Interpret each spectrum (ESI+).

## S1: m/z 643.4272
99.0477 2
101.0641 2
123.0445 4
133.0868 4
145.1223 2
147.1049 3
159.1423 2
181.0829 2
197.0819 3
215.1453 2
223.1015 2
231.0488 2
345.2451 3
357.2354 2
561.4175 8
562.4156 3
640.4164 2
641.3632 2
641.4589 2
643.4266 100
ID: By mass alone: 145.1223 C8H17O2+, 123.0445 C7H7O2+. RT = 7.0 min

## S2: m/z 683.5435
123.0395 5
137.0583 6 C6H10NaO2+
138.0668 4
163.0726 3
195.1101 3
209.0786 6
237.1082 11
341.2322 4
350.2592 7
351.1807 4
353.1962 3
353.2656 100 C19H38NaO4+
354.2717 18
381.1902 4
680.4133 4
681.4540 3
ID: Ion formula C38H76NaO8+; adduct and structure open. This scan alone may not settle the call. (p = 0.92). RT = 7.9 min

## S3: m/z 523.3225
123.0424 7 C5H8NaO2+
167.0259 6
181.0844 12 C8H14NaO3+
193.0816 6
195.0992 8 C9H16NaO3+
197.0827 7
203.1040 5 C11H16NaO2+
211.0968 6 C11H15O4+
233.0447 5
237.1111 7
277.1394 11
279.1200 7 C13H20NaO5+
295.1501 10
305.2375 8
335.1839 8 C17H28NaO5+
365.2661 19 C20H38NaO4+
366.2637 5
381.2991 19
403.2770 10
463.3017 100 C25H44NaO6+
464.3073 26
465.2582 5
465.3102 9
481.2412 6
523.3234 96 C27H48NaO8+ precursor
ID: Tentatively 2,3-diacetyloxypropyl 12-acetyloxyoctadecanoate, CCCCCCC(CCCCCCCCCCC(=O)OCC(COC(C)=O)OC(C)=O)OC(C)=O or a related isomer (C27H48O8, [M+Na]+). (p = 0.51). RT = 8.6 min.
Chance of each structure for C27H48O8 [M+Na]+: 0.37 2,3-diacetyloxypropyl 12-acetyloxyoctadecanoate, CCCCCCC(CCCCCCCCCCC(=O)OCC(COC(C)=O)OC(C)=O)OC(C)=O; 0.07 1,3-diacetyloxypropan-2-yl 12-acetyloxyoctadecanoate, CCCCCCC(CCCCCCCCCCC(=O)OC(COC(C)=O)COC(C)=O)OC(C)=O; 0.06 CCCCCCCC(CCCCCCCCCC(=O)OCC(COC(C)=O)OC(C)=O)OC(C)=O; 0.03 2,3-diacetyloxypropyl 3-acetyloxyoctadecanoate, CCCCCCCCCCCCCCCC(CC(=O)OCC(COC(C)=O)OC(C)=O)OC(C)=O; 0.47 something else

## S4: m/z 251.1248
80.9475 6
124.0894 7
125.0884 11
193.0832 100 C9H14NaO3+
249.1967 5
ID: Ion formula probably C12H20NaO4+. (p = 0.89). RT = 12.0 min

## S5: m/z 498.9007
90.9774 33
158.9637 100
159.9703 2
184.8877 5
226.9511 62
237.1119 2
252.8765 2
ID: Likely salt cluster ion: C7H3O10F6Na6+. (p = 0.96). RT = 12.2 min

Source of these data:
Sample origin: Diceros bicornis
Acquired on: maXis
Preparation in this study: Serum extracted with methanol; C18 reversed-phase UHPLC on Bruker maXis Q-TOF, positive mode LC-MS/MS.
This injection: treatment: digested; extract: methanol; material: serum
Dataset: SD Zoo - Rhino serum - 2020
